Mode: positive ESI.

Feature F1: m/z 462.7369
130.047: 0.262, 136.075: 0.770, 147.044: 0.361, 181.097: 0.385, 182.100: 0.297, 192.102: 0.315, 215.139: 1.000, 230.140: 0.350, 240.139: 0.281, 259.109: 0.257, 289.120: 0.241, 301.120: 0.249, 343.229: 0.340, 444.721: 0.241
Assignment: Not annotated. Retention time: 1.7 min.

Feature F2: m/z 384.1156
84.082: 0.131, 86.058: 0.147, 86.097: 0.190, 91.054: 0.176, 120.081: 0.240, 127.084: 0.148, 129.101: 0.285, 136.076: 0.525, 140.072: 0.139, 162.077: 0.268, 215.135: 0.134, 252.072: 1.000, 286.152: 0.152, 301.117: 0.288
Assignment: [M+H]+ of C14H17N5O8; best candidate, uncertain: S-N6-succinyladenosine, O=C(O)CC(Nc1ncnc2c1ncn2C1OC(CO)C(O)C1O)C(=O)O. Confidence 0.65. Retention time: 1.7 min.
Chance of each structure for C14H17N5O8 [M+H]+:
  S-N6-succinyladenosine, O=C(O)CC(Nc1ncnc2c1ncn2C1OC(CO)C(O)C1O)C(=O)O, p=0.65
  other, p=0.35
Peaks:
  86.097 C5H12N+
  91.054 C7H7+
  120.081 C8H10N+
  136.076 C8H10NO+
  252.072 C9H10N5O4+

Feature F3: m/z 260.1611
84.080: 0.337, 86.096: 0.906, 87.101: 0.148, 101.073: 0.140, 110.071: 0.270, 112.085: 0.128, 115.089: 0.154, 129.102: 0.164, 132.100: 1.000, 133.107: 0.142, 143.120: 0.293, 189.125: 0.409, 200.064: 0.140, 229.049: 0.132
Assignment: Ion C11H22N3O4+, likely [M+H]+ of C11H21N3O4; structure open. Much of the strong signal is not assigned to this ion. Retention time: 1.8 min.

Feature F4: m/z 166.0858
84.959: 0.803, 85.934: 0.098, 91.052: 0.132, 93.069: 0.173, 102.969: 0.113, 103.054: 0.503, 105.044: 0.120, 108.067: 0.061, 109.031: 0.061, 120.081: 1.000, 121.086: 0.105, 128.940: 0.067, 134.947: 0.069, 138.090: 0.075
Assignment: [M+H]+ of C9H11NO2; best candidate, uncertain: Phenylalanine, NC(Cc1ccccc1)C(=O)O. Confidence 0.54. Retention time: 1.8 min.
Chance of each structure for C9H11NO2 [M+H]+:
  Phenylalanine, NC(Cc1ccccc1)C(=O)O, p=0.54
  other, p=0.46
Peaks:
  93.069 C7H9+
  103.054 C8H7+
  120.081 C8H10N+
  138.090 C8H12NO+

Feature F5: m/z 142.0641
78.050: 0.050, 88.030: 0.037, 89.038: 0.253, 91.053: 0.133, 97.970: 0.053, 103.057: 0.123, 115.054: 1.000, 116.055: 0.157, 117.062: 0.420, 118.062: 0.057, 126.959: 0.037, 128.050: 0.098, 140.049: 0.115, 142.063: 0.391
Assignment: Mass differences fit HCN to 115.054. Small ions: 128.050 C9H6N+, 115.054 C9H7+, 89.038 C7H5+. Retention time: 2.0 min.

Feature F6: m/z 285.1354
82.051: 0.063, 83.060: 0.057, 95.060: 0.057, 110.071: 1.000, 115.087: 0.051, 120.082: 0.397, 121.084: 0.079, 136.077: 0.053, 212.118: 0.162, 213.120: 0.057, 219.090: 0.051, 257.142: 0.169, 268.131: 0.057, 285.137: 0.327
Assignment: [M+H]+ of C15H16N4O2; a weak lead is CYCLO(-HIS-PHE), O=C1NC(Cc2cnc[nH]2)C(=O)NC1Cc1ccccc1 or something close to it. Confidence 0.67. Retention time: 1.9 min.
Chance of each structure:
  CYCLO(-HIS-PHE), O=C1NC(Cc2cnc[nH]2)C(=O)NC1Cc1ccccc1 as [M+H]+, p=0.67
  Phe-his, NC(Cc1ccccc1)C(=O)NC(Cc1cnc[nH]1)C(=O)O as [M+H-H2O]+, p=0.09
  other, p=0.24
Peaks:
  83.060 C4H7N2+
  95.060 C5H7N2+
  110.071 C5H8N3+
  115.087 C5H11N2O+
  136.077 C8H10NO+
  212.118 C13H14N3+
  285.137 precursor

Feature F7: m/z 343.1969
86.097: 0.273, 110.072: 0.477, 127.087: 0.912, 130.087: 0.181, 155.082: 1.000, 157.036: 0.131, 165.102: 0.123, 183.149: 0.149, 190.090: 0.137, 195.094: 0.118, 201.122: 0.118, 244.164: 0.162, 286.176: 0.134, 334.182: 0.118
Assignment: Ion formula probably C15H27N4O5+. This scan alone may not settle the call. Confidence 0.75. Retention time: 1.9 min.
Peaks:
  86.097 C5H12N+
  110.072 C5H8N3+
  127.087 C6H11N2O+
  130.087 C6H12NO2+
  155.082 C7H11N2O2+
  157.036 C4H5N4O3+
  165.102 C9H13N2O+
  183.149 C10H19N2O+
  244.164 C11H22N3O3+
  286.176 C13H24N3O4+

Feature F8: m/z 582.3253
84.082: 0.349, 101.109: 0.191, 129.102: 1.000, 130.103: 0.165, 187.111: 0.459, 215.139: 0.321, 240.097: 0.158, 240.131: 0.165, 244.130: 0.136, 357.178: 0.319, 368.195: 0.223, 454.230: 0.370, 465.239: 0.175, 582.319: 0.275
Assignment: Ion C26H44N7O8+, likely [M+H]+ of C26H43N7O8; structure open. Confidence 0.78. Retention time: 1.8 min.
Chance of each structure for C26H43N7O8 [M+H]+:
  CC(C)C(NC(=O)C1CCCN1C(=O)C(CCCCN)NC(=O)C(CCC(N)=O)NC(=O)C1CCC(=O)N1)C(=O)O (in silico), p=0.14
  other, p=0.86
Peaks:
  84.082 C5H10N+
  129.102 C6H13N2O+
  215.139 C10H19N2O3+
  240.097 C10H14N3O4+
  240.131 C6H18N5O5+
  368.195 C18H28N2O6+•
  454.230 C20H32N5O7+
  465.239 C25H31N5O4+•
  582.319 precursor

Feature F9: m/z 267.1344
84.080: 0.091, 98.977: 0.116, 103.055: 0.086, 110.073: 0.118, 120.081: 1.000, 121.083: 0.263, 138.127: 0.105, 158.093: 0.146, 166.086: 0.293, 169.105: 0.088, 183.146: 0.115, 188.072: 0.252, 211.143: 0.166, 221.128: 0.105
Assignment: Ion formula probably C13H19N2O4+. Confidence 0.69. Retention time: 1.9 min.
Chance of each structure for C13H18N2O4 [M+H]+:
  H-Thr-Phe-OH, CC(O)C(N)C(=O)NC(Cc1ccccc1)C(=O)O, p=0.19
  2-(2-hydroxypropylcarbamoylamino)-3-phenylpropanoic acid, CC(O)CNC(=O)NC(Cc1ccccc1)C(=O)O, p=0.05
  other, p=0.76
Peaks:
  103.055 C8H7+
  120.081 C8H10N+
  138.127 C9H16N+
  166.086 C9H12NO2+
  211.143 C11H19N2O2+
  221.128 C12H17N2O2+

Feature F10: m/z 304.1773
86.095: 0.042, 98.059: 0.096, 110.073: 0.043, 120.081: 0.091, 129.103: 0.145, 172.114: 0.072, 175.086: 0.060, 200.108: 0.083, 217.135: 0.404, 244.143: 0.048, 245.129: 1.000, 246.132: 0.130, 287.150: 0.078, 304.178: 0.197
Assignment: [M+H]+ of C15H21N5O2; probably N=C(N)NCCCC1NC(=O)C(Cc2ccccc2)NC1=O or a near isomer. Likely class: Carboxylic acids and derivatives. Confidence 0.73. Retention time: 1.9 min.
Chance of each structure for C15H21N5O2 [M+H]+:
  N=C(N)NCCCC1NC(=O)C(Cc2ccccc2)NC1=O, p=0.73
  other, p=0.27
Peaks:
  86.095 C5H12N+
  98.059 C5H8NO+
  120.081 C8H10N+
  129.103 C6H13N2O+
  175.086 C10H11N2O+
  217.135 C13H17N2O+
  244.143 C14H18N3O+
  245.129 C14H17N2O2+
  287.150 C15H19N4O2+
  304.178 precursor

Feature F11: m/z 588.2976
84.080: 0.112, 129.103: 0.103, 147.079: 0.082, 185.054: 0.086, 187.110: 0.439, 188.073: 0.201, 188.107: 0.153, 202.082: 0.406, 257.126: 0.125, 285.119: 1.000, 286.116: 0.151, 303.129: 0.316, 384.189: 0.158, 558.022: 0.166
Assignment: Ion formula probably C24H42N7O10+. This scan alone may not settle the call. Confidence 0.66. Retention time: 2.0 min.
Peaks:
  84.080 C5H10N+
  187.110 C11H13N3+•
  188.107 C12H14NO+
  202.082 C7H12N3O4+
  384.189 C16H26N5O6+

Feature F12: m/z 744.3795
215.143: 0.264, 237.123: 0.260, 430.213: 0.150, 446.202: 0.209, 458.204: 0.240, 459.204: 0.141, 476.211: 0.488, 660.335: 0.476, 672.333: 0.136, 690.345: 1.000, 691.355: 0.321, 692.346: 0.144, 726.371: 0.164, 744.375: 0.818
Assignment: Tentative formulas, best first: C49H50N3O4+ (96% of fragment height). Mass differences fit H2O to 726.371, 3 H2O to 690.345. Retention time: 2.0 min.

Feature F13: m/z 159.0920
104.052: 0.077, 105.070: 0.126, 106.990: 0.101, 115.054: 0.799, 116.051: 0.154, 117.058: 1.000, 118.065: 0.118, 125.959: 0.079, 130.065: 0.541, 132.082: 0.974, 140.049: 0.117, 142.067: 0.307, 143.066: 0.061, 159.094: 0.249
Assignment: Ion C10H11N2+, likely [M+H]+ of C10H10N2; structure open. This scan alone may not settle the call. Confidence 0.88. Retention time: 1.9 min.
Chance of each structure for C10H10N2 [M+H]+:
  1,2,3,4-tetrahydropyrrolo[2,3-b]indole, c1ccc2c3c([nH]c2c1)NCC3, p=0.35
  3-(aziridin-2-yl)-1H-indole, c1ccc2c(C3CN3)c[nH]c2c1, p=0.13
  2-(1H-indol-3-yl)ethanimine, N=CCc1c[nH]c2ccccc12, p=0.07
  other, p=0.45
Peaks:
  105.070 C8H9+
  115.054 C9H7+
  117.058 C8H7N+•
  118.065 C8H8N+
  130.065 C9H8N+

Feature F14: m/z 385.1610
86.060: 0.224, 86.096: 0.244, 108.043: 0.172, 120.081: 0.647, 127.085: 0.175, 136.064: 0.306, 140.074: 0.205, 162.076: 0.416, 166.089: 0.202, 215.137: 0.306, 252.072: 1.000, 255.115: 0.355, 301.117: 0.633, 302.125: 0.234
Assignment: Ion C17H25N2O8+, likely [M+H]+ of C17H24N2O8; structure open. Confidence 0.83. Retention time: 1.8 min.
Chance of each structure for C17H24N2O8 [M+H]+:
  O=C(CNCC(=O)C(O)C(O)C(O)CO)NC(Cc1ccccc1)C(=O)O (in silico), p=0.17
  other, p=0.83
Peaks:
  86.060 C4H8NO+
  86.096 C5H12N+
  120.081 C8H10N+
  136.064 C7H8N2O+•
  162.076 C6H12NO4+
  252.072 C8H14NO8+
  301.117 C16H17N2O4+
  302.125 C13H20NO7+

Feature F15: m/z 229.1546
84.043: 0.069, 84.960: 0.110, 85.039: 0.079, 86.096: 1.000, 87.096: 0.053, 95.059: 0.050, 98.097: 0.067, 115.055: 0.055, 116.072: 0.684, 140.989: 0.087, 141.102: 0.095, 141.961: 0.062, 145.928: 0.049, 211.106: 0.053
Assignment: Ion C11H21N2O3+, likely [M+H]+ of C11H20N2O3; structure open. Confidence 0.90. Retention time: 1.9 min.
Chance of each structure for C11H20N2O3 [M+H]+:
  Leucylproline, CC(C)CC(N)C(=O)N1CCCC1C(=O)O, p=0.14
  H-Ile-Pro-OH, CCC(C)C(N)C(=O)N1CCCC1C(=O)O, p=0.07
  CC(C)(C)C(N)C(=O)N1CCCC1C(=O)O, p=0.06
  other, p=0.73
Peaks:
  86.096 C5H12N+
  98.097 C6H12N+
  116.072 C5H10NO2+
  141.102 C7H13N2O+

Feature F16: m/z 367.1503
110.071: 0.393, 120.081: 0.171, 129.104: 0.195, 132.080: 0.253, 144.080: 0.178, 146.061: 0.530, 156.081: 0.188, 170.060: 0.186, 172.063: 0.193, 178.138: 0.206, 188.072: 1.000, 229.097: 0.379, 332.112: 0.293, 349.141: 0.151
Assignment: Ion formula probably C17H23N2O7+. Confidence 0.74. Retention time: 1.8 min.
Peaks:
  120.081 C8H10N+
  132.080 C9H10N+
  144.080 C10H10N+
  146.061 C9H8NO+
  156.081 C11H10N+
  170.060 C11H8NO+
  172.063 C10H8N2O+•
  229.097 C13H13N2O2+
  332.112 C17H18NO6+
  349.141 C17H21N2O6+

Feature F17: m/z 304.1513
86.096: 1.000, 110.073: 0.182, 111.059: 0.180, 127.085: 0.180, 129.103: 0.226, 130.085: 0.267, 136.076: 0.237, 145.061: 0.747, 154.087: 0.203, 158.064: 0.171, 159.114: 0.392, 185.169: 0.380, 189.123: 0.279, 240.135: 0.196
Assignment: The ion is C12H22N3O6+. This scan alone may not settle the call. Confidence 0.93. Retention time: 1.8 min.
Chance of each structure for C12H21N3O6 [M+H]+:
  Asp-Gly-Leu, CC(C)CC(NC(=O)CNC(=O)C(N)CC(=O)O)C(=O)O, p=0.17
  Asp-Gly-Ile, CCC(C)C(NC(=O)CNC(=O)C(N)CC(=O)O)C(=O)O, p=0.05
  Gly-Asp-Ile, CCC(C)C(NC(=O)C(CC(=O)O)NC(=O)CN)C(=O)O, p=0.04
  Leu-Gly-Asp, CC(C)CC(N)C(=O)NCC(=O)NC(CC(=O)O)C(=O)O, p=0.03
  other, p=0.71
Peaks:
  86.096 C5H12N+
  130.085 C6H12NO2+
  136.076 C8H10NO+
  145.061 C5H9N2O3+
  154.087 C8H12NO2+
  159.114 C7H15N2O2+
  189.123 C8H17N2O3+
  240.135 C11H18N3O3+

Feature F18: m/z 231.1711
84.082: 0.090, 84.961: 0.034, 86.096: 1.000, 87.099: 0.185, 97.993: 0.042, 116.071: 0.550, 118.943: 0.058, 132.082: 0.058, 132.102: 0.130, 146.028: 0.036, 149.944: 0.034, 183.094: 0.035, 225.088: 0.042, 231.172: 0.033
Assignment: Ion C11H23N2O3+, likely [M+H]+ of C11H22N2O3; structure open. This scan alone may not settle the call. Confidence 0.89. Retention time: 1.9 min.
Peaks:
  84.082 C5H10N+
  86.096 C5H12N+
  116.071 C5H10NO2+
  132.102 C6H14NO2+
  231.172 precursor

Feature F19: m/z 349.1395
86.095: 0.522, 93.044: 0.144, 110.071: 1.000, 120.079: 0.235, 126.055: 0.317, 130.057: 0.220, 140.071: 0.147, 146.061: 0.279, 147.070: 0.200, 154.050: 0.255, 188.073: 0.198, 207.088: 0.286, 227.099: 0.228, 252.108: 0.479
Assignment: The ion is C17H21N2O6+. This scan alone may not settle the call. Retention time: 1.8 min.

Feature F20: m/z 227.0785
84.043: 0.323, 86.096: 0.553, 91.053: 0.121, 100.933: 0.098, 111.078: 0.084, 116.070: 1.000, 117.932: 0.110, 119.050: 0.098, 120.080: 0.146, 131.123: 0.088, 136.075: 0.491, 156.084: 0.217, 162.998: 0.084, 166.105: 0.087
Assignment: Ion formula probably C11H12N2NaO2+. Another ion of the same compound would help confirm this. Confidence 0.74. Retention time: 2.0 min.
Peaks:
  91.053 C7H7+
  116.070 C5H10NO2+
  119.050 C8H7O+
  120.080 C8H10N+
  136.075 C8H10NO+

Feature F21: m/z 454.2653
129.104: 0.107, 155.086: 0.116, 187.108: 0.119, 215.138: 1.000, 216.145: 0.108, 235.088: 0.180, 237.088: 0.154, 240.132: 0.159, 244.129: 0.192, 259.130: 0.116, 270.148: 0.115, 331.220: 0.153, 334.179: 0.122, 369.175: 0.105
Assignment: Ion C21H36N5O6+, likely [M+H]+ of C21H35N5O6; structure open. This scan alone may not settle the call. Confidence 0.87. Retention time: 1.8 min.
Chance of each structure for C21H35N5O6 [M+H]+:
  CC(C)C(NC(=O)C1CCCN1C(=O)C(CCCCN)NC(=O)C1CCC(=O)N1)C(=O)O (in silico), p=0.18
  other, p=0.82
Peaks:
  155.086 C12H11+
  187.108 C8H15N2O3+
  216.145 C8H18N5O2+
  237.088 C11H13N2O4+
  244.129 C10H18N3O4+
  259.130 C14H17N3O2+•
  369.175 C16H25N4O6+

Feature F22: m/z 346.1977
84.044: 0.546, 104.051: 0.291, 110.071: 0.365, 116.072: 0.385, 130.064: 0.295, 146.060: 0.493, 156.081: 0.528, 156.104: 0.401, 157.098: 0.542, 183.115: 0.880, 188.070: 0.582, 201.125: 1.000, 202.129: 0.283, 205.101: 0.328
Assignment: The ion is C15H28N3O6+. This scan alone may not settle the call. Retention time: 2.0 min.

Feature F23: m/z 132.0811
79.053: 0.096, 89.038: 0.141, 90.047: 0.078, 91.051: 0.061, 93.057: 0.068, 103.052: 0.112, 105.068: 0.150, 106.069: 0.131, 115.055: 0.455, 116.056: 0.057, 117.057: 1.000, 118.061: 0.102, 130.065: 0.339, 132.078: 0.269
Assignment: The ion is C9H10N+. This scan alone may not settle the call. Confidence 0.98. Retention time: 2.0 min.
Peaks:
  89.038 C7H5+
  115.055 C9H7+
  117.057 C8H7N+•

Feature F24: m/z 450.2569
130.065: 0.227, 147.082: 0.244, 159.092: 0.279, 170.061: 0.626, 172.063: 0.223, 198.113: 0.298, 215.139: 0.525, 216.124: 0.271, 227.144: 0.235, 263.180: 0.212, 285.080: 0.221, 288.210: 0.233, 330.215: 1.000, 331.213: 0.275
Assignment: Small ions: 159.092 C10H11N2+, 130.065 C9H8N+. Retention time: 1.8 min.

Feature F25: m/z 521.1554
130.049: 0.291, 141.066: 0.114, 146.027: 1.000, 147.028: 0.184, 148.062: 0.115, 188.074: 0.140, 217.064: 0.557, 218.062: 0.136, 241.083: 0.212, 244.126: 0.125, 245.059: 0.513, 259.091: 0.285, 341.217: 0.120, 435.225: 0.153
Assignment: Small ions: 130.049 C5H8NO3+. Retention time: 2.0 min.

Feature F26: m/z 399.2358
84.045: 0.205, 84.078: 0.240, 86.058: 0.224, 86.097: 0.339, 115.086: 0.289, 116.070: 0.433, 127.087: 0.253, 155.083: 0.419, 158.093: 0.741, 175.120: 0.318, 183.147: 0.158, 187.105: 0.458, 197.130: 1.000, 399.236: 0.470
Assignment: The ion is C17H31N6O5+. This scan alone may not settle the call. Confidence 0.92. Retention time: 1.9 min.
Peaks:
  84.045 C4H6NO+
  86.097 C5H12N+
  115.086 C5H11N2O+
  116.070 C5H10NO2+
  127.087 C6H11N2O+
  399.236 precursor

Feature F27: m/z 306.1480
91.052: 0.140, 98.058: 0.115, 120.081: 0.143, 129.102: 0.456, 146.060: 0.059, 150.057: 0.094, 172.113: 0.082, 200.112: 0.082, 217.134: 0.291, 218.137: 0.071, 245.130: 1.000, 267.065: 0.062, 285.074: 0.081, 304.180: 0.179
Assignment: Ion formula probably C12H24N3O4S+. This scan alone may not settle the call. Retention time: 2.0 min.

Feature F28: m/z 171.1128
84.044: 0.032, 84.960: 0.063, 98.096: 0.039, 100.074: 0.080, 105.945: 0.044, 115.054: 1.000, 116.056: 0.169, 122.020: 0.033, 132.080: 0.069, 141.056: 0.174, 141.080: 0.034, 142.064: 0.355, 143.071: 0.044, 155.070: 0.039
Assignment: Ion formula probably C8H15N2O2+. Much of the strong signal is not assigned to this ion. Retention time: 2.0 min.

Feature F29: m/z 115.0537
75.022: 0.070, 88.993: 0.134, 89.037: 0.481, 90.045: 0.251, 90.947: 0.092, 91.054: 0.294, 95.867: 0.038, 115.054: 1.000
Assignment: Ion formula probably C9H7+. This scan alone may not settle the call. Retention time: 2.0 min.

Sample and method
Organism: Cutibacterium acnes
MS platform: maXis
Medium: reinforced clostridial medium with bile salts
Strain: Propionibacterium acnes HL043PA1
Time: 72 h anaerobic incubation
Method: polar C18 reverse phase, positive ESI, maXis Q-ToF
Extract: methanol
Material: bacterial culture
Data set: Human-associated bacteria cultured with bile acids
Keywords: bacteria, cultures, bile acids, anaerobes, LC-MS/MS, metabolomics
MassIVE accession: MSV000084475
